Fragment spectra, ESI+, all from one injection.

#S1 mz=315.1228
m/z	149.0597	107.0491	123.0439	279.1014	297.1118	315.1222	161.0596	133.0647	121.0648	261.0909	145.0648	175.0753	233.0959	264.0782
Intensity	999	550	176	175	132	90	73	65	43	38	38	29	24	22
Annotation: Ion C18H19O5+, likely [M+H]+ of C18H18O5; structure open. Class: Furanoid lignans. RT = 216 s.
Structure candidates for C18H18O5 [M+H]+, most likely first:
- 0.23 4-Hydroxyenterolactone, O=C1OCC(Cc2cccc(O)c2)C1Cc1ccc(O)c(O)c1
- 0.20 4'-Hydroxyenterolactone, O=C1OCC(Cc2ccc(O)c(O)c2)C1Cc1cccc(O)c1
- 0.06 5-Hydroxyenterolactone, O=C1OCC(Cc2cccc(O)c2)C1Cc1cc(O)cc(O)c1
- 0.05 2'-Hydroxyenterolactone, O=C1OCC(Cc2cccc(O)c2O)C1Cc1cccc(O)c1
- 0.46 none of these
Annotated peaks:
- 107.0491: C7H7O+
- 121.0648: C8H9O+
- 123.0439: C7H7O2+
- 133.0647: C9H9O+
- 149.0597: C9H9O2+
- 161.0596: C10H9O2+
- 279.1014: C18H15O3+ loss of 2 H2O
- 297.1118: C18H17O4+ loss of H2O
- 315.1222: C18H19O5+ precursor

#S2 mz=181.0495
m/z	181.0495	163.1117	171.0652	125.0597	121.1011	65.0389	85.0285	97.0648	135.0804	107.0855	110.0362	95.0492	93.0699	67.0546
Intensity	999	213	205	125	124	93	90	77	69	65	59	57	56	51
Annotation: Ion formula C9H9O4+; adduct and structure open. RT = 221 s.
Annotated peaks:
- 65.0389: C5H5+
- 67.0546: C5H7+
- 85.0285: C4H5O2+ loss of C5H4O2
- 93.0699: C7H9+ loss of C2O4
- 95.0492: C6H7O+ loss of C3H2O3
- 97.0648: C6H9O+ loss of C3O3
- 110.0362: C6H6O2+•
- 125.0597: C7H9O2+ loss of C2O2
- 181.0495: C9H9O4+ precursor

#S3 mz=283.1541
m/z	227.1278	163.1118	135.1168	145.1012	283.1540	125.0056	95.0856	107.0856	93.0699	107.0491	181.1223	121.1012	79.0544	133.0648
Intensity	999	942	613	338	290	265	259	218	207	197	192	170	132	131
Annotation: Ion C15H23O5+, likely [M+H]+ of C15H22O5; structure open. RT = 222 s.
Annotated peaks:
- 79.0544: C6H7+
- 93.0699: C7H9+
- 95.0856: C7H11+
- 107.0491: C7H7O+
- 107.0856: C8H11+
- 133.0648: C9H9O+
- 135.1168: C10H15+
- 145.1012: C11H13+
- 163.1118: C11H15O+
- 181.1223: C11H17O2+
- 227.1278: C12H19O4+ loss of C3H4O
- 283.1540: C15H23O5+ precursor

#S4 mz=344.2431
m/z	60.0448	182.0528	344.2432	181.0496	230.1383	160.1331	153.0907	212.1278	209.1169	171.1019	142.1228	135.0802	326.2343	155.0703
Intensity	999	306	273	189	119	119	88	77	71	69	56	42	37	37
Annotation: Tentative composition C18H34NO5+. RT = 208 s.
Annotated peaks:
- 60.0448: C2H6NO+
- 135.0802: C9H11O+
- 142.1228: C8H16NO+
- 153.0907: C9H13O2+
- 160.1331: C8H18NO2+
- 171.1019: C9H15O3+
- 181.0496: C9H9O4+
- 212.1278: C11H18NO3+
- 230.1383: C11H20NO4+
- 344.2432: C18H34NO5+ precursor

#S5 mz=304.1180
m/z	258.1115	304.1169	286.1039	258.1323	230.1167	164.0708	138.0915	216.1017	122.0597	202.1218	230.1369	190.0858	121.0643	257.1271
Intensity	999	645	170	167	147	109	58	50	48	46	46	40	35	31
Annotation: Ion C16H18NO5+, likely [M+H]+ of C16H17NO5; structure open. RT = 203 s.
Annotated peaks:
- 122.0597: C7H8NO+
- 138.0915: C8H12NO+
- 164.0708: C9H10NO2+
- 202.1218: C13H16NO+
- 216.1017: C13H14NO2+ loss of C3H4O3
- 230.1167: C14H16NO2+ loss of C2H2O3
- 258.1115: C15H16NO3+ loss of CH2O2
- 304.1169: C16H18NO5+ precursor

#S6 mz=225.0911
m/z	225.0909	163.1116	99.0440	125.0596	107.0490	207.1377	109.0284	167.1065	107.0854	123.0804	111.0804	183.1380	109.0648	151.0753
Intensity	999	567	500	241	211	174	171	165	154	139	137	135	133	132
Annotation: Tentative composition C15H13O2+. RT = 218 s

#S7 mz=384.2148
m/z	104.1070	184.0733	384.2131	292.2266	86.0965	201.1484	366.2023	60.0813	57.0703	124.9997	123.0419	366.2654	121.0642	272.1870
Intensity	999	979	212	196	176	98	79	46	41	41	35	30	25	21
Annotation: Tentatively the lipid LPC 8:0 (C16H34NO7P, [M+H]+). RT = 222 s.
Annotated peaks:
- 57.0703: C4H9+
- 60.0813: C3H10N+
- 86.0965: C5H12N+
- 104.1070: C5H14NO+
- 124.9997: C2H6O4P+
- 184.0733: C5H15NO4P+
- 201.1484: C11H21O3+
- 384.2131: C16H35NO7P+ precursor

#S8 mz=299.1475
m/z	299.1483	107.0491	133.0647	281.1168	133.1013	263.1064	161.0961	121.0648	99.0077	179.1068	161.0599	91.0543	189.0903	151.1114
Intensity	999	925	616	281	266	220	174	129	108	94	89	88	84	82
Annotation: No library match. Formula: undetermined. Low-mass fragments fit 151.1114 C10H15O+, 133.1013 C10H13+, 121.0648 C8H9O+, 107.0491 C7H7O+, 99.0077 C4H3O3+, 91.0543 C7H7+. RT = 213 s

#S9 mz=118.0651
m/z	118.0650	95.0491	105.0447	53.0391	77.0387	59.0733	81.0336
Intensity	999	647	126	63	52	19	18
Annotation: Tentative composition C8H8N+. RT = 205 s

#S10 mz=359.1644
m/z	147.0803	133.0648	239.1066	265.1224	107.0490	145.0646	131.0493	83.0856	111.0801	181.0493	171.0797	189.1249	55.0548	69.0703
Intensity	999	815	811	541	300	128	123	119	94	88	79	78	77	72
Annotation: Tentative composition C24H23O3+. RT = 217 s.
Annotated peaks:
- 55.0548: C4H7+
- 69.0703: C5H9+
- 83.0856: C6H11+
- 107.0490: C7H7O+
- 111.0801: C7H11O+
- 131.0493: C9H7O+
- 133.0648: C9H9O+
- 145.0646: C10H9O+
- 147.0803: C10H11O+
- 171.0797: C12H11O+
- 239.1066: C16H15O2+
- 265.1224: C18H17O2+ loss of C6H6O

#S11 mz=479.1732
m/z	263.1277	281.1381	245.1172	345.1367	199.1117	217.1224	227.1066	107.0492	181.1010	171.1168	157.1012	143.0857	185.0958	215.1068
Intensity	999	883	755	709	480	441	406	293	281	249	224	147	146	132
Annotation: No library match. Candidate ion formulas, none certain: C24H31O8S+ (score 0.82, explains 100%). The first would be C24H30O8S as [M+H]+. Under C24H31O8S+: assigned ions: 345.1367 C16H25O6S+, 281.1381 C15H21O5+, 263.1277 C15H19O4+, 245.1172 C15H17O3+, 227.1066 C15H15O2+, 217.1224 C14H17O2+, 215.1068 C14H15O2+, 199.1117 C14H15O+, 185.0958 C13H13O+, 181.1010 C14H13+, 171.1168 C13H15+, 157.1012 C12H13+, 143.0857 C11H11+, 107.0492 C7H7O+. RT = 203 s

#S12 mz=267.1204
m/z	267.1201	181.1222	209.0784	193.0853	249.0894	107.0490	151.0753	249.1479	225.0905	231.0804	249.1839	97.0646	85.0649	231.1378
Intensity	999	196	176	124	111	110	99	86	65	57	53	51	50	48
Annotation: Tentative composition C12H20NaO5+. RT = 202 s.
Annotated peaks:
- 85.0649: C5H9O+
- 97.0646: C6H9O+
- 107.0490: C7H7O+
- 151.0753: C9H11O2+
- 181.1222: C11H17O2+ loss of CH3NaO3
- 193.0853: C11H13O3+ loss of CH7NaO2
- 209.0784: C9H14NaO4+ loss of C3H6O
- 267.1201: C12H20NaO5+ precursor

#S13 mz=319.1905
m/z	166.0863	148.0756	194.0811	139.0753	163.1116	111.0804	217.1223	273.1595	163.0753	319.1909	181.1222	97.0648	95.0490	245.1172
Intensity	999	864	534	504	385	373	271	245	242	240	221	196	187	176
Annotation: Ion formula C19H27O4+; adduct and structure open. This scan alone may not settle the call. RT = 212 s.
Annotated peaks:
- 95.0490: C6H7O+
- 97.0648: C6H9O+
- 111.0804: C7H11O+
- 139.0753: C8H11O2+
- 163.0753: C10H11O2+
- 163.1116: C11H15O+
- 181.1222: C11H17O2+
- 217.1223: C14H17O2+
- 245.1172: C15H17O3+ loss of C4H10O
- 319.1909: C19H27O4+ precursor

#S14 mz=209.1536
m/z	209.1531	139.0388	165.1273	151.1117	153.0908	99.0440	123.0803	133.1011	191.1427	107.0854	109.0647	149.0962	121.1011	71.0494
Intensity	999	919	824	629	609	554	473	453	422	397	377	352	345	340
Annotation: Ion C13H21O2+, likely [M+H]+ of C13H20O2; structure open. RT = 218 s.
Structure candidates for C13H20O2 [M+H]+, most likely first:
- 0.27 CC(=O)C=CC12OC1(C)CCCC2(C)C
- 0.07 CC(=O)C=CC1C(C)=CC(O)CC1(C)C
- 0.03 CC1=C(C=CC(C)O)C(C)(C)CCC1=O
- 0.63 none of these
Annotated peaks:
- 71.0494: C4H7O+
- 99.0440: C5H7O2+
- 107.0854: C8H11+
- 109.0647: C7H9O+
- 123.0803: C8H11O+ loss of C5H10O
- 133.1011: C10H13+ loss of C3H8O2
- 149.0962: C10H13O+ loss of C3H8O
- 151.1117: C10H15O+ loss of C3H6O
- 153.0908: C9H13O2+ loss of C4H8
- 165.1273: C11H17O+ loss of C2H4O
- 191.1427: C13H19O+ loss of H2O
- 209.1531: C13H21O2+ precursor

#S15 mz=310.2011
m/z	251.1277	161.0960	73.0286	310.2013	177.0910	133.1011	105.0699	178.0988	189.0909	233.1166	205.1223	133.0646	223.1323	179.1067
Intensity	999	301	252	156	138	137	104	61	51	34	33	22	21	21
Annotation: Ion C17H28NO4+, likely [M]+ of C17H28NO4; structure open. RT = 202 s.
Annotated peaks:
- 73.0286: C3H5O2+
- 105.0699: C8H9+
- 133.1011: C10H13+
- 161.0960: C11H13O+
- 177.0910: C11H13O2+
- 251.1277: C14H19O4+ loss of C3H9N
- 310.2013: C17H28NO4+ precursor

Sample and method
Source given for the study: environmental samples
Instrument: Q Exactive
Preparation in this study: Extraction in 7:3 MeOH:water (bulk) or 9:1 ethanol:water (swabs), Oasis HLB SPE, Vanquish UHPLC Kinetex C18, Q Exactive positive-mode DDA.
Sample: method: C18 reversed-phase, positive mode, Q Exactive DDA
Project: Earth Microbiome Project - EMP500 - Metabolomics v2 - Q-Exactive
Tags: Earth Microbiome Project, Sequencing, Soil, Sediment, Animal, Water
